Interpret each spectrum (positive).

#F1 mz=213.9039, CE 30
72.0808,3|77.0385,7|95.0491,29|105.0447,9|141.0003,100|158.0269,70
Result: Unknown. The spectrum may be mixed. Eluted at 0.7 min.

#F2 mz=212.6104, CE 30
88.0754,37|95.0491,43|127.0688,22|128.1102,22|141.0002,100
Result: Not annotated. Eluted at 5.5 min.

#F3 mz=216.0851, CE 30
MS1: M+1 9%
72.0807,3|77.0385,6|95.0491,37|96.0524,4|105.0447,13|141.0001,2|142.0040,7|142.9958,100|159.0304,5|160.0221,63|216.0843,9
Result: Mass differences fit C4H8 to 160.0221. Small ions: 105.0447 C6H5N2+, 95.0491 C6H7O+, 77.0385 C6H5+. Eluted at 5.3 min.

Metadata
Source: Homo sapiens
Instrument: Thermo Q Exactive HF hybrid Orbitrap
Sample metadata: method: reversed phase C18, positive mode; time: 6 days; material: iPSC-derived cardiomyocytes; mass range: lowmz; genotype: HADHA mutant; treatment: fatty acid supplementation
Study: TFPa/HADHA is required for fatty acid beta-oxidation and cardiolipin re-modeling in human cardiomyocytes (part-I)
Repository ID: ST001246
